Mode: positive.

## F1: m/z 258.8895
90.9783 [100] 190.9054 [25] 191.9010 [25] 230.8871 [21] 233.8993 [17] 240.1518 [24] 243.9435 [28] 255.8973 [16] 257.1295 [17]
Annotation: Reads as inorganic or metal-containing ion. A better scan would help confirm this. RT 570 s.

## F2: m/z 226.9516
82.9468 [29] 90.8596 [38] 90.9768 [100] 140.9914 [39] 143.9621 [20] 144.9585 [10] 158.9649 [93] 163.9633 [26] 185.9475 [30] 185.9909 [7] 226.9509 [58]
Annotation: Probably not a sample metabolite as such: salt cluster ion, C3HO4F3Na3+. A better scan would help confirm this. RT 573 s.

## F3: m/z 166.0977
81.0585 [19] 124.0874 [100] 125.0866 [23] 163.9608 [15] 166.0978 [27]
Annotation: Composition C8H12N3O+; not identified further. A better scan would help confirm this. RT 575 s.
Peaks: 166.0978 precursor; 124.0874 C6H10N3+ loss of C2H2O

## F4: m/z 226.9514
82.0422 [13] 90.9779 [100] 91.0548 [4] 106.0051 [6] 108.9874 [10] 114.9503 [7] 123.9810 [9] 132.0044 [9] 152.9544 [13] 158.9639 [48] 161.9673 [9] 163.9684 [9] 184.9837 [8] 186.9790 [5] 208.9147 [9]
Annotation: Reads as inorganic or metal-containing ion. RT 578 s.

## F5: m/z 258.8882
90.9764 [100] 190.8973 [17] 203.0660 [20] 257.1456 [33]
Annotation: Reads as inorganic or metal-containing ion. A better scan would help confirm this. RT 580 s.

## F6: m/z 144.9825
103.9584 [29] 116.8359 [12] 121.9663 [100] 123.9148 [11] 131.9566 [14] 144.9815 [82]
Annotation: Reads as inorganic or metal-containing ion. RT 583 s.

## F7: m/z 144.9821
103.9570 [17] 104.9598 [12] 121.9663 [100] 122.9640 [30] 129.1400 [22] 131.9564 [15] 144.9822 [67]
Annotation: Reads as inorganic or metal-containing ion. RT 586 s.

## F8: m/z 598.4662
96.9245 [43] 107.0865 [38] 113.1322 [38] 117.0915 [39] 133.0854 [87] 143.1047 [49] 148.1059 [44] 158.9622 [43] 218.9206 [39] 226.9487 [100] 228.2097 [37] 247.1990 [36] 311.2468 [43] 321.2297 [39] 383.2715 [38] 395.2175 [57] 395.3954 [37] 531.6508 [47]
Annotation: Small ions: 113.1322 C8H17+, 107.0865 C8H11+. No confident formula. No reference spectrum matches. RT 586 s.

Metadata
Organism: Homo sapiens
MS platform: maXis
Treatment: personal products resumed
Time: week 9
Method: C18 positive ESI, maXis Q-TOF
Clinical group: healthy
Material: skin swab, Arm
Dataset: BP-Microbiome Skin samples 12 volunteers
